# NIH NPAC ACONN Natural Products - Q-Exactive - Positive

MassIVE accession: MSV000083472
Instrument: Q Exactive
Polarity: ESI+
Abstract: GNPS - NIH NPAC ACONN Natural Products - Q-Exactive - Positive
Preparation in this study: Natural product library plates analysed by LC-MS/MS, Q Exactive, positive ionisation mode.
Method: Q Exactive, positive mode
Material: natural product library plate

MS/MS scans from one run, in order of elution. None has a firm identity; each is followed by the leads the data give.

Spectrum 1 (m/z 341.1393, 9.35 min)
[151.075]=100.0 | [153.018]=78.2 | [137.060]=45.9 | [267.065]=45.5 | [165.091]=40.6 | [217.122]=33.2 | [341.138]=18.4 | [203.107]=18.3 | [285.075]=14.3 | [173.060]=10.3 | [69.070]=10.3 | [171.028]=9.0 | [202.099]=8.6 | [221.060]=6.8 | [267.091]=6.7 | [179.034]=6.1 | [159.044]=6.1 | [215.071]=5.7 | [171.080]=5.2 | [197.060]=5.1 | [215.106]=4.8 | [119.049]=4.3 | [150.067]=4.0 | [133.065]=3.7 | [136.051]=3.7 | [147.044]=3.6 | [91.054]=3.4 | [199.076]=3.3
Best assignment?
Likely CC(C)=CCc1cc(C2CC(=O)c3c(O)cc(O)cc3O2)ccc1O or a close isomer (C20H20O5, [M+H]+). Estimated probability 0.75.
Fragment ions: 341.138: precursor; 285.075: C16H13O5+ (C4H8 lost); 267.065: C16H11O4+ (C4H10O lost); 221.060: C15H9O2+; 217.122: C14H17O2+; 215.106: C14H15O2+; 215.071: C13H11O3+; 203.107: C13H15O2+; 197.060: C13H9O2+; 179.034: C9H7O4+; 173.060: C11H9O2+; 171.080: C12H11O+; 171.028: C7H7O5+; 165.091: C10H13O2+; 159.044: C10H7O2+; 153.018: C7H5O4+; 151.075: C9H11O2+; 137.060: C8H9O2+; 119.049: C8H7O+; 69.070: C5H9+

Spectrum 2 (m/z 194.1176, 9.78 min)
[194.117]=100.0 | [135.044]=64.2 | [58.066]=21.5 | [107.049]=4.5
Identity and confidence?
Tentatively (4-carboxyphenyl)methyl-trimethylazanium, C[N+](C)(C)Cc1ccc(C(=O)O)cc1 (C11H16NO2, [M]+). Estimated probability 0.58.
Possible structures for C11H16NO2 [M]+ (probability): 0.58 (4-carboxyphenyl)methyl-trimethylazanium, C[N+](C)(C)Cc1ccc(C(=O)O)cc1; 0.06 (3-carboxyphenyl)methyl-trimethylazanium, C[N+](C)(C)Cc1cccc(C(=O)O)c1; 0.36 other
Fragment ions: 194.117: precursor; 135.044: C8H7O2+ (C3H9N lost); 107.049: C7H7O+ (C4H9NO lost); 58.066: C3H8N+

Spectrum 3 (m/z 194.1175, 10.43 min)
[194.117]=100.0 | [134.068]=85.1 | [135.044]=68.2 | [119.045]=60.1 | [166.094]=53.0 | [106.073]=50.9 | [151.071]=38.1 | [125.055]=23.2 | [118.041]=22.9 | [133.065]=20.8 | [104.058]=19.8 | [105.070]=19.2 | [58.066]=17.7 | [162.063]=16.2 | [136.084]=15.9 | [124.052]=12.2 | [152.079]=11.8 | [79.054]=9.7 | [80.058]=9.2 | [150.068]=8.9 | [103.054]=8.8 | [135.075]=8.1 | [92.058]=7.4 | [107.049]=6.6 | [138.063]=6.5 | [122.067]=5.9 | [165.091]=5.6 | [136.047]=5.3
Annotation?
The ion is C11H16NO2+. Much of the strong signal is not assigned to this ion.

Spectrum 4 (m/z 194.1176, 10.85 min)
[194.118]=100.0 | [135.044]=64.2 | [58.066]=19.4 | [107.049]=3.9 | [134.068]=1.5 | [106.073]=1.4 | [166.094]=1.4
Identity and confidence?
Tentatively (4-carboxyphenyl)methyl-trimethylazanium, C[N+](C)(C)Cc1ccc(C(=O)O)cc1 (C11H16NO2, [M]+). Estimated probability 0.58.
Possible structures for C11H16NO2 [M]+ (probability): 0.58 (4-carboxyphenyl)methyl-trimethylazanium, C[N+](C)(C)Cc1ccc(C(=O)O)cc1; 0.06 (3-carboxyphenyl)methyl-trimethylazanium, C[N+](C)(C)Cc1cccc(C(=O)O)c1; 0.36 other
Fragment ions: 194.118: precursor; 135.044: C8H7O2+ (C3H9N lost); 107.049: C7H7O+ (C4H9NO lost); 58.066: C3H8N+

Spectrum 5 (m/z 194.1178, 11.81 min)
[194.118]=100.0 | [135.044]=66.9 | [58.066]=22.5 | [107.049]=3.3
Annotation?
Tentatively (4-carboxyphenyl)methyl-trimethylazanium, C[N+](C)(C)Cc1ccc(C(=O)O)cc1 (C11H16NO2, [M]+). Estimated probability 0.58.
Possible structures for C11H16NO2 [M]+ (probability): 0.58 (4-carboxyphenyl)methyl-trimethylazanium, C[N+](C)(C)Cc1ccc(C(=O)O)cc1; 0.06 (3-carboxyphenyl)methyl-trimethylazanium, C[N+](C)(C)Cc1cccc(C(=O)O)c1; 0.36 other
Fragment ions: 194.118: precursor; 135.044: C8H7O2+ (C3H9N lost); 107.049: C7H7O+ (C4H9NO lost); 58.066: C3H8N+

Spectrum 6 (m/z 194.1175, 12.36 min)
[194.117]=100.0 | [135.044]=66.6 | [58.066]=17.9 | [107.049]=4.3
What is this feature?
Tentatively (4-carboxyphenyl)methyl-trimethylazanium, C[N+](C)(C)Cc1ccc(C(=O)O)cc1 (C11H16NO2, [M]+). Estimated probability 0.58.
Possible structures for C11H16NO2 [M]+ (probability): 0.58 (4-carboxyphenyl)methyl-trimethylazanium, C[N+](C)(C)Cc1ccc(C(=O)O)cc1; 0.06 (3-carboxyphenyl)methyl-trimethylazanium, C[N+](C)(C)Cc1cccc(C(=O)O)c1; 0.36 other
Fragment ions: 194.117: precursor; 135.044: C8H7O2+ (C3H9N lost); 107.049: C7H7O+ (C4H9NO lost); 58.066: C3H8N+

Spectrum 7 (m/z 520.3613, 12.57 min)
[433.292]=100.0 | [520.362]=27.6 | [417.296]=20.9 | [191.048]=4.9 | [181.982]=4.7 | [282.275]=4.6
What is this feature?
Tentative composition C28H51NNaO6+. Estimated probability 0.64.
Fragment ions: 520.362: precursor; 433.292: C24H42NaO5+ (C4H9NO lost); 417.296: C24H42NaO4+

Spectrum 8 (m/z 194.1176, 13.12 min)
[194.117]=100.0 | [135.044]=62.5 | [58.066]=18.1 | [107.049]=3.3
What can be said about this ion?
Tentatively (4-carboxyphenyl)methyl-trimethylazanium, C[N+](C)(C)Cc1ccc(C(=O)O)cc1 (C11H16NO2, [M]+). Estimated probability 0.58.
Possible structures for C11H16NO2 [M]+ (probability): 0.58 (4-carboxyphenyl)methyl-trimethylazanium, C[N+](C)(C)Cc1ccc(C(=O)O)cc1; 0.06 (3-carboxyphenyl)methyl-trimethylazanium, C[N+](C)(C)Cc1cccc(C(=O)O)c1; 0.36 other
Fragment ions: 194.117: precursor; 135.044: C8H7O2+ (C3H9N lost); 107.049: C7H7O+ (C4H9NO lost); 58.066: C3H8N+

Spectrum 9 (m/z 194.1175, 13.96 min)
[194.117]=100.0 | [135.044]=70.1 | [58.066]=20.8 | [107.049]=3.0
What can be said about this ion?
Tentatively (4-carboxyphenyl)methyl-trimethylazanium, C[N+](C)(C)Cc1ccc(C(=O)O)cc1 (C11H16NO2, [M]+). Estimated probability 0.58.
Possible structures for C11H16NO2 [M]+ (probability): 0.58 (4-carboxyphenyl)methyl-trimethylazanium, C[N+](C)(C)Cc1ccc(C(=O)O)cc1; 0.06 (3-carboxyphenyl)methyl-trimethylazanium, C[N+](C)(C)Cc1cccc(C(=O)O)c1; 0.36 other
Fragment ions: 194.117: precursor; 135.044: C8H7O2+ (C3H9N lost); 107.049: C7H7O+ (C4H9NO lost); 58.066: C3H8N+

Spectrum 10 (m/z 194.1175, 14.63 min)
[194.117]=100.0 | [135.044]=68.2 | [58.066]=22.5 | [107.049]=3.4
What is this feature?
Tentatively (4-carboxyphenyl)methyl-trimethylazanium, C[N+](C)(C)Cc1ccc(C(=O)O)cc1 (C11H16NO2, [M]+). Estimated probability 0.58.
Possible structures for C11H16NO2 [M]+ (probability): 0.58 (4-carboxyphenyl)methyl-trimethylazanium, C[N+](C)(C)Cc1ccc(C(=O)O)cc1; 0.06 (3-carboxyphenyl)methyl-trimethylazanium, C[N+](C)(C)Cc1cccc(C(=O)O)c1; 0.36 other
Fragment ions: 194.117: precursor; 135.044: C8H7O2+ (C3H9N lost); 107.049: C7H7O+ (C4H9NO lost); 58.066: C3H8N+

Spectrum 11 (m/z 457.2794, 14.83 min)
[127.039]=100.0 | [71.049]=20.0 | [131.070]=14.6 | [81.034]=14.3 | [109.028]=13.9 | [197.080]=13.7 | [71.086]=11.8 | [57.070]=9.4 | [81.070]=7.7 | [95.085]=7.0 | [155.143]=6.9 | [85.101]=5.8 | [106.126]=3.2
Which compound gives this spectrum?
Tentatively CC(C)CCCCCCC(=O)OC1C(OC(=O)C(C)C)C(O)OC(CO)C1OC(=O)C(C)C or a related isomer (C24H42O9, [M+H-H2O]+). Likely class: Saccharolipids. Estimated probability 0.50.
Possible structures for C24H42O9 [M+H-H2O]+ (probability): 0.08 CCCCCCCCCC(=O)OC1C(OC(=O)C(C)C)C(O)OC(CO)C1OC(=O)C(C)C; 0.03 CC(C)CCCCCCC(=O)OC1C(OC(=O)C(C)C)C(O)OC(CO)C1OC(=O)C(C)C; 0.89 other
Fragment ions: 197.080: C10H13O4+; 155.143: C10H19O+; 131.070: C6H11O3+; 127.039: C6H7O3+; 109.028: C6H5O2+; 95.085: C7H11+; 85.101: C6H13+; 81.070: C6H9+; 81.034: C5H5O+; 71.086: C5H11+; 71.049: C4H7O+; 57.070: C4H9+

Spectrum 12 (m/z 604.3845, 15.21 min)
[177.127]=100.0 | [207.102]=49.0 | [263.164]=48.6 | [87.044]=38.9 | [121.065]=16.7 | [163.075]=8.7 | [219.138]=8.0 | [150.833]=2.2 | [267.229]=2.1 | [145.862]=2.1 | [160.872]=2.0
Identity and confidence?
[M+NH4]+ of C34H50O8, probably Cc1cc(CCC(=O)OCCOCCOCCOC(=O)CCc2cc(C)c(O)c(C(C)(C)C)c2)cc(C(C)(C)C)c1O. Likely class: Benzene and substituted derivatives. Estimated probability 0.76.
Possible structures for C34H50O8 [M+NH4]+ (probability): 0.76 Cc1cc(CCC(=O)OCCOCCOCCOC(=O)CCc2cc(C)c(O)c(C(C)(C)C)c2)cc(C(C)(C)C)c1O; 0.24 other
Fragment ions: 263.164: C16H23O3+; 219.138: C14H19O2+; 207.102: C12H15O3+; 177.127: C12H17O+; 163.075: C10H11O2+; 121.065: C8H9O+; 87.044: C4H7O2+

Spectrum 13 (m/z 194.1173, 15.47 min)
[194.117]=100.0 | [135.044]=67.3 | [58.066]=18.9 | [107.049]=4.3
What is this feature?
Tentatively (4-carboxyphenyl)methyl-trimethylazanium, C[N+](C)(C)Cc1ccc(C(=O)O)cc1 (C11H16NO2, [M]+). Estimated probability 0.58.
Possible structures for C11H16NO2 [M]+ (probability): 0.58 (4-carboxyphenyl)methyl-trimethylazanium, C[N+](C)(C)Cc1ccc(C(=O)O)cc1; 0.06 (3-carboxyphenyl)methyl-trimethylazanium, C[N+](C)(C)Cc1cccc(C(=O)O)c1; 0.36 other
Fragment ions: 194.117: precursor; 135.044: C8H7O2+ (C3H9N lost); 107.049: C7H7O+ (C4H9NO lost); 58.066: C3H8N+

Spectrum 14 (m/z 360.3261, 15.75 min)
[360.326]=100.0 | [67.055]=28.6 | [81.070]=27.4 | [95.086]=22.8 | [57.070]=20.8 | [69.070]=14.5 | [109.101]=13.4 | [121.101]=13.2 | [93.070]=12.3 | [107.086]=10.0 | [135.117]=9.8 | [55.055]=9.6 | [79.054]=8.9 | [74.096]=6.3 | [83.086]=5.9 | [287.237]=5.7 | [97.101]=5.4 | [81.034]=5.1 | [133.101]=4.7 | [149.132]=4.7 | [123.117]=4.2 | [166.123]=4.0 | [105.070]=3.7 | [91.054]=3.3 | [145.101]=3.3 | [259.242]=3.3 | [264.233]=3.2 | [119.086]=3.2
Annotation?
Ion C24H42NO+, likely [M+H]+ of C24H41NO; structure open. Estimated probability 0.91.
Fragment ions: 360.326: precursor; 287.237: C20H31O+ (C4H11N lost); 264.233: C17H30NO+ (C7H12 lost); 259.242: C19H31+; 166.123: C10H16NO+; 149.132: C11H17+; 145.101: C11H13+; 135.117: C10H15+; 133.101: C10H13+; 123.117: C9H15+; 121.101: C9H13+; 119.086: C9H11+; 109.101: C8H13+; 107.086: C8H11+; 105.070: C8H9+; 97.101: C7H13+; 95.086: C7H11+; 93.070: C7H9+; 91.054: C7H7+; 83.086: C6H11+; 81.070: C6H9+; 81.034: C5H5O+; 79.054: C6H7+; 74.096: C4H12N+; 69.070: C5H9+; 67.055: C5H7+; 57.070: C4H9+; 55.055: C4H7+

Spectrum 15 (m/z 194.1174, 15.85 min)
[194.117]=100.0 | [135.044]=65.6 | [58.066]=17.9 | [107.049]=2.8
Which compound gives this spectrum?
Tentatively (4-carboxyphenyl)methyl-trimethylazanium, C[N+](C)(C)Cc1ccc(C(=O)O)cc1 (C11H16NO2, [M]+). Estimated probability 0.58.
Possible structures for C11H16NO2 [M]+ (probability): 0.58 (4-carboxyphenyl)methyl-trimethylazanium, C[N+](C)(C)Cc1ccc(C(=O)O)cc1; 0.06 (3-carboxyphenyl)methyl-trimethylazanium, C[N+](C)(C)Cc1cccc(C(=O)O)c1; 0.36 other
Fragment ions: 194.117: precursor; 135.044: C8H7O2+ (C3H9N lost); 107.049: C7H7O+ (C4H9NO lost); 58.066: C3H8N+

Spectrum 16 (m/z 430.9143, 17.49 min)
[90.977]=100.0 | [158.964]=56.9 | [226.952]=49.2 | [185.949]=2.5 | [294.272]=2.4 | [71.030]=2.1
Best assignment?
Likely salt cluster ion: C6H6O12Na7+. Estimated probability 0.84.

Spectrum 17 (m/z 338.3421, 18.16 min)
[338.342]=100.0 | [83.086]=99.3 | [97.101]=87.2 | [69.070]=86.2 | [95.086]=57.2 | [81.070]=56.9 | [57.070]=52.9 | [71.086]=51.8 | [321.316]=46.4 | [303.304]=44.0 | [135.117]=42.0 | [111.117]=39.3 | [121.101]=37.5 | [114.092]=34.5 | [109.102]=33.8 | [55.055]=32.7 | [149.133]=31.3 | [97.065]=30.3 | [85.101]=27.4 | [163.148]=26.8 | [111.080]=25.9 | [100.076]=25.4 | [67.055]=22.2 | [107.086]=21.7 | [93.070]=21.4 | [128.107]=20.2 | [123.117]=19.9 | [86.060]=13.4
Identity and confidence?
Ion C22H44NO+, likely [M+H]+ of C22H43NO; structure open. Likely class: Fatty Acyls. Estimated probability 0.95.
Fragment ions: 338.342: precursor; 303.304: C22H39+ (H2O + NH3 lost); 163.148: C12H19+; 149.133: C11H17+; 135.117: C10H15+; 128.107: C7H14NO+; 123.117: C9H15+; 121.101: C9H13+; 114.092: C6H12NO+; 111.117: C8H15+; 111.080: C7H11O+; 109.102: C8H13+; 107.086: C8H11+; 100.076: C5H10NO+; 97.101: C7H13+; 97.065: C6H9O+; 95.086: C7H11+; 93.070: C7H9+; 86.060: C4H8NO+; 85.101: C6H13+; 83.086: C6H11+; 81.070: C6H9+; 71.086: C5H11+; 69.070: C5H9+; 67.055: C5H7+; 57.070: C4H9+; 55.055: C4H7+

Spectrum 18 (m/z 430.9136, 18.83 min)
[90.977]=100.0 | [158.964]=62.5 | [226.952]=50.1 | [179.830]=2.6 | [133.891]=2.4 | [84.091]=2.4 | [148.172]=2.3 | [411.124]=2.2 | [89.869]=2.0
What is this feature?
Likely salt cluster ion: C6H6O12Na7+. Estimated probability 0.84.

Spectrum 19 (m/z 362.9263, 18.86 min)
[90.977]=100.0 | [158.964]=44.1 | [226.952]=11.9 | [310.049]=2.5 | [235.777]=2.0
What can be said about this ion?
Likely salt cluster ion: C5H5O10Na6+. Estimated probability 0.94.
